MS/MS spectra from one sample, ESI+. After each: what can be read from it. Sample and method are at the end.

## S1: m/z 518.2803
strong (>30%): 103.0384 [C4H7O3+] 117.0540 [C5H9O3+]
medium (5-30%): 89.0592 [C4H9O2+] 103.0747 [C5H11O2+] 133.0853 [C6H13O3+] 147.0644 [C6H11O4+] 161.0801 [C7H13O4+]
weak (<5%): 59.0487 131.0696
Call: [M+NH4]+ of C21H40O13; best candidate, uncertain: COC(=O)COCCOCCOCCOCCOCCOCCOCCOCCOCC(=O)O. Likely class: Carboxylic acids and derivatives. Estimated probability 0.67. RT 4.4 min.
Possible structures for C21H40O13 [M+NH4]+ (probability): COC(=O)COCCOCCOCCOCCOCCOCCOCCOCCOCC(=O)O, p=67%; other, p=33%

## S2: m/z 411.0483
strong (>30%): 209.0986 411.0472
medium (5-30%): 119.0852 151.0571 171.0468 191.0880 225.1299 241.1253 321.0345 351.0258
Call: Mass differences fit C2H4O2 to 351.0258. By mass alone: 119.0852 C9H11+. No confident formula. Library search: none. RT 4.7 min.

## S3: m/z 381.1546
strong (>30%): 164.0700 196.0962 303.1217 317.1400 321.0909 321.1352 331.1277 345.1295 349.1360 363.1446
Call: Candidate ion formulas, none certain: C20H21N4O4+ (52% of fragment height). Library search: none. RT 4.8 min.

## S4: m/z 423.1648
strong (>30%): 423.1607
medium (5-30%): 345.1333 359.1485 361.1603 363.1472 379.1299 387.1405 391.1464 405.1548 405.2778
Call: Tentative composition C21H27O9+. RT 4.8 min.

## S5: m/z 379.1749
strong (>30%): 361.1701 379.1749 [precursor]
medium (5-30%): 297.1463 [C19H21O3+ (loss of CH6O4)] 301.1414 [C18H21O4+ (loss of C2H6O3)] 315.1574 [C19H23O4+ (loss of CH2O2 + H2O)] 319.1224 333.1328 [C18H21O6+ (loss of C2H6O)] 333.1680 [C19H25O5+ (loss of CH2O2)] 343.1522 [C20H23O5+ (loss of 2 H2O)] 361.1301
Call: Likely formula C20H26O7 ([M+H]+, ion C20H27O7+). Estimated probability 0.96. RT 5.2 min.

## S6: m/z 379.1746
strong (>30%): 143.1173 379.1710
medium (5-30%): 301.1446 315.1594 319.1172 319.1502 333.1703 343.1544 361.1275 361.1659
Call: By mass alone: 143.1173 C7H15N2O+. No confident formula. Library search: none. RT 5.4 min.

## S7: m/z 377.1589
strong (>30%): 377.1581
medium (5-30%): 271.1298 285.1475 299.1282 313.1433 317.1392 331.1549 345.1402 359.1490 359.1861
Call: Ion formula C20H25O7+; adduct and structure open. This scan alone may not settle the call. RT 5.4 min.

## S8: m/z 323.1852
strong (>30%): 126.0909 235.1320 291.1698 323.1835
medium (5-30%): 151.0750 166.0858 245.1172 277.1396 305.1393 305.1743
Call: Tentative composition C18H27O5+. This scan alone may not settle the call. RT 5.6 min.

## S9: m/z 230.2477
strong (>30%): 230.2468 [precursor]
medium (5-30%): 212.2364 [C14H30N+ (loss of H2O)]
weak (<5%): 202.1221 215.0836
Call: Likely formula C14H31NO ([M+H]+, ion C14H32NO+). Estimated probability 0.82. RT 5.6 min.
Possible structures for C14H31NO [M+H]+ (probability): 14-aminotetradecan-1-ol, NCCCCCCCCCCCCCCO, p=28%; 12-(dimethylamino)dodecan-6-ol, CCCCCC(O)CCCCCCN(C)C, p=13%; 1-(dimethylamino)dodecan-2-ol, CCCCCCCCCCC(O)CN(C)C, p=4%; other, p=55%

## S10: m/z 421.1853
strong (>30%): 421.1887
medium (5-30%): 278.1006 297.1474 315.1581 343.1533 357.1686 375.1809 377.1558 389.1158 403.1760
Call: Mass differences fit CH2O2 + H2O to 357.1686. No confident formula. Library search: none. RT 5.6 min.

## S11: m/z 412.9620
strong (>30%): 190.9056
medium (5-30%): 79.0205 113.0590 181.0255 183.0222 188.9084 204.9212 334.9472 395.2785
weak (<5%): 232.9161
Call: Reads as inorganic or metal-containing ion. Estimated probability 0.80. RT 5.7 min.

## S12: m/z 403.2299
strong (>30%): 403.2284 [precursor]
medium (5-30%): 331.2080 [C15H32NaO6+ (loss of C3H4O2)]
weak (<5%): 270.2053 332.2115 357.1699 385.1606
Call: Ion formula C18H36NaO8+; adduct and structure open. This scan alone may not settle the call. Estimated probability 0.93. RT 5.8 min.

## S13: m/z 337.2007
strong (>30%): 235.1322 [C14H19O3+ (loss of C5H10O2)] 337.1993 [precursor]
medium (5-30%): 97.0279 [C5H5O2+] 129.0541 [C6H9O3+] 151.0749 [C9H11O2+ (loss of C10H18O3)] 207.1374 [C13H19O2+ (loss of C6H10O3)] 277.1557 305.1481 305.1749 319.1898 [C19H27O4+ (loss of H2O)]
Call: Likely formula C19H28O5 ([M+H]+, ion C19H29O5+). Estimated probability 0.76. RT 6.4 min.

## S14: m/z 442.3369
strong (>30%): 59.0488 [C3H7O+] 117.0904 [C6H13O2+]
medium (5-30%): 115.0748 [C6H11O2+] 117.0542 [C5H9O3+] 150.0905 [C9H12NO+] 175.1325 [C9H19O3+] 379.1716 396.1827 424.1757 431.9976
Call: [M+NH4]+ of C21H44O8, probably PPG (7), CC(O)COC(C)COC(C)COC(C)COC(C)COC(C)COC(C)CO. Estimated probability 0.87. RT 6.5 min.
Possible structures for C21H44O8 [M+NH4]+ (probability): PPG (7), CC(O)COC(C)COC(C)COC(C)COC(C)COC(C)COC(C)CO, p=87%; other, p=13%

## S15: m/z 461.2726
strong (>30%): 461.2708 [precursor]
medium (5-30%): 389.2502 [C18H38NaO7+ (loss of C3H4O2)]
weak (<5%): 390.2537
Call: Likely formula C21H42O9 ([M+Na]+, ion C21H42NaO9+). This scan alone may not settle the call. Estimated probability 0.92. RT 6.5 min.
Possible structures for C21H42O9 [M+Na]+ (probability): CCCCCCOCCOCCOCCOCCOCCOCCOCCC(=O)O, p=42%; CC(O)COC(C)COC(C)COC(C)COC(C)COC(C)COCCC(=O)O, p=6%; other, p=52%

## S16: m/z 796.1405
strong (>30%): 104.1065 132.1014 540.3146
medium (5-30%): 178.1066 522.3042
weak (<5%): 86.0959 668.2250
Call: By mass alone: 132.1014 C6H14NO2+, 104.1065 C5H14NO+. No confident formula. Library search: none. RT 6.8 min.

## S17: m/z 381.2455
strong (>30%): 381.2450 [precursor]
medium (5-30%): 121.1003 [C9H13+] 133.1008 [C10H13+] 139.1116 [C9H15O+] 161.0956 [C11H13O+] 177.1268 [C12H17O+] 205.1579 [C14H21O+ (loss of C8H16O2S)] 315.2310 [C21H31O2+ (loss of CH6OS)] 337.1613 363.1984
Call: Tentative composition C22H37O3S+. Estimated probability 0.59. RT 7.0 min.
Possible structures for C22H36O3S [M+H]+ (probability): CC(=O)CCC1(C)C(=O)CCC1C(CCC=C(C)C)C(=O)SC(C)(C)C, p=20%; CC1(O)CCC2C3CCC4CC5(CCC4(CO)C3CCC21C)OCCS5, p=5%; other, p=75%

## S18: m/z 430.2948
strong (>30%): 96.0802 [C6H10N+] 112.0751 [C6H10NO+] 359.2027 430.2942 [precursor]
medium (5-30%): 95.0481 [C6H7O+] 107.0847 [C8H11+] 109.0640 [C7H9O+] 121.0636 [C8H9O+] 126.0905 [C7H12NO+] 275.1081
Call: Ion formula C26H40NO4+; adduct and structure open. This scan alone may not settle the call. Estimated probability 0.98. RT 7.0 min.

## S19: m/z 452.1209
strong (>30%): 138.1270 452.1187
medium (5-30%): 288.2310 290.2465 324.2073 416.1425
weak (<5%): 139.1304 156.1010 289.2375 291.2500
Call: Mass differences fit HCl to 416.1425. By mass alone: 138.1270 C9H16N+. No confident formula. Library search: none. RT 7.0 min.

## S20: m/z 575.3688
strong (>30%): 557.3557 [C32H49N2O6+ (loss of H2O)] 575.3697 [precursor]
medium (5-30%): 123.0806 [C8H11O+] 151.0747 [C9H11O2+] 173.0961 [C12H13O+] 257.1909 349.2337 539.3497 543.2164 557.2319
Call: Tentative composition C32H51N2O7+. This scan alone may not settle the call. Estimated probability 0.80. RT 7.1 min.

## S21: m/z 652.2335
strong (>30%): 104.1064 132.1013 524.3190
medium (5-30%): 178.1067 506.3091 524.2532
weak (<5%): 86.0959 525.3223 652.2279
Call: By mass alone: 132.1013 C6H14NO2+, 104.1064 C5H14NO+. No confident formula. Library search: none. RT 7.3 min.

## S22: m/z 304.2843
strong (>30%): 122.0807 [C4H12NO3+ (loss of C13H26)] 304.2837 [precursor]
medium (5-30%): 74.0597 [C3H8NO+] 190.0858
weak (<5%): 57.0702 71.0852 [C5H11+] 85.1007 [C6H13+] 244.1413 256.2625 [C16H34NO+ (loss of CH4O2)] 286.1513
Call: Likely formula C17H37NO3 ([M+H]+, ion C17H38NO3+). Estimated probability 0.77. RT 7.7 min.
Possible structures for C17H37NO3 [M+H]+ (probability): N,N-bis(2-hydroxyethyl)tridecan-1-amine oxide, CCCCCCCCCCCCC[N+]([O-])(CCO)CCO, p=51%; CCCCCCCCCCCC(C)[N+]([O-])(CCO)CCO (in silico), p=3%; other, p=46%

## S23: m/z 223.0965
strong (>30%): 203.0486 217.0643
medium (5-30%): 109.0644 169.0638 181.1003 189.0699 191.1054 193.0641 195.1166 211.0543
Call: Ion formula C12H15O4+; adduct and structure open. This scan alone may not settle the call. RT 7.8 min.

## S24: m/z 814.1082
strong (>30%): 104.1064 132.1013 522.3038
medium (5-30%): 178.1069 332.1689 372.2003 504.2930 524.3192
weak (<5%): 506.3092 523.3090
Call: By mass alone: 132.1013 C6H14NO2+, 104.1064 C5H14NO+. No confident formula. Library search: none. RT 7.8 min.

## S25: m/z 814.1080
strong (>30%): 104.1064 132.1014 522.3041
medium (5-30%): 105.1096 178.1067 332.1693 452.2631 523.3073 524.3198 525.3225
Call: By mass alone: 132.1014 C6H14NO2+, 104.1064 C5H14NO+. No confident formula. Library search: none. RT 7.8 min.

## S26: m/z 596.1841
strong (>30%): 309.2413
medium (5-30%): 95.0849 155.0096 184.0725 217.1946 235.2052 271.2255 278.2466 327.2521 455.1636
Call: By mass alone: 95.0849 C7H11+. No confident formula. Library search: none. RT 7.9 min.

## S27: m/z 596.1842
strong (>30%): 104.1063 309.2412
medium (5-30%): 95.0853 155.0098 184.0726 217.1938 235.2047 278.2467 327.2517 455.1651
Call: By mass alone: 104.1063 C5H14NO+, 95.0853 C7H11+. No confident formula. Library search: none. RT 8.1 min.

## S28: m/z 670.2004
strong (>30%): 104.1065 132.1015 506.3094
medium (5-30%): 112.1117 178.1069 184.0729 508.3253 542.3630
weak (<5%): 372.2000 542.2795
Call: By mass alone: 132.1015 C6H14NO2+, 112.1117 C7H14N+, 104.1065 C5H14NO+. No confident formula. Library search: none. RT 8.5 min.

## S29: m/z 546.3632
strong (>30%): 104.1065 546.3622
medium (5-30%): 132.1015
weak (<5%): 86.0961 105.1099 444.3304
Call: By mass alone: 132.1015 C6H14NO2+, 104.1065 C5H14NO+. Candidate ion formulas, none certain: C28H52NO9+ (76% of fragment height). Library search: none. RT 8.9 min.

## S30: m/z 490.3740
strong (>30%): 104.1066 [C5H14NO+] 490.3726 [precursor]
medium (5-30%): 132.1015 [C6H14NO2+] 178.1069 [C7H16NO4+]
weak (<5%): 105.1097
Call: Likely LDGCC 16:0, CCCCCCCCCCCCCCCC(=O)OCC(O)COC(OCC[N+](C)(C)C)C(=O)[O-] or a close isomer (C26H51NO7, [M+H]+). Estimated probability 0.83. RT 9.1 min.
Possible structures for C26H51NO7 [M+H]+ (probability): LDGCC 16:0, CCCCCCCCCCCCCCCC(=O)OCC(O)COC(OCC[N+](C)(C)C)C(=O)[O-], p=83%; other, p=17%

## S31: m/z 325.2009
strong (>30%): 209.1167 [C12H17O3+ (loss of C6H12O2)] 237.1115 [C13H17O4+ (loss of C5H12O)]
medium (5-30%): 238.1147 269.1376 [C14H21O5+ (loss of C4H8)]
weak (<5%): 210.1200 251.1257 293.1743
Call: Likely formula C18H28O5 ([M+H]+, ion C18H29O5+). Estimated probability 0.82. RT 9.1 min.

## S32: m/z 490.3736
strong (>30%): 104.1064 [C5H14NO+] 490.3722 [precursor]
medium (5-30%): 132.1014 [C6H14NO2+]
weak (<5%): 105.1096
Call: Likely LDGCC 16:0, CCCCCCCCCCCCCCCC(=O)OCC(O)COC(OCC[N+](C)(C)C)C(=O)[O-] or a close isomer (C26H51NO7, [M+H]+). Estimated probability 0.84. RT 9.2 min.
Possible structures for C26H51NO7 [M+H]+ (probability): LDGCC 16:0, CCCCCCCCCCCCCCCC(=O)OCC(O)COC(OCC[N+](C)(C)C)C(=O)[O-], p=84%; other, p=16%

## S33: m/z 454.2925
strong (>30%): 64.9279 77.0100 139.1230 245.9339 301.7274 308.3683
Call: Tentative composition C21H45NO7P+. RT 9.2 min.

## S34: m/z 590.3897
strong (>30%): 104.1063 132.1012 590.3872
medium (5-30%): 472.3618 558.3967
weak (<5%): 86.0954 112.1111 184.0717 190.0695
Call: Candidate ion formulas, none certain: C30H56NO10+ (66% of fragment height). Under C30H56NO10+: peaks explained: 472.3618 C26H50NO6+, 190.0695 C7H12NO5+, 132.1012 C6H14NO2+, 104.1063 C5H14NO+. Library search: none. RT 9.3 min.

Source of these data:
Source given for the study: environmental samples
MS platform: LTQ Orbitrap Elite
Study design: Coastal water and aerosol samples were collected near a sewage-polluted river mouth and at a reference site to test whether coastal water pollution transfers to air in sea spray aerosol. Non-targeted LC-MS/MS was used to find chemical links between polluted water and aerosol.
This injection: material: seawater or river water, PPL solid-phase extract
Title: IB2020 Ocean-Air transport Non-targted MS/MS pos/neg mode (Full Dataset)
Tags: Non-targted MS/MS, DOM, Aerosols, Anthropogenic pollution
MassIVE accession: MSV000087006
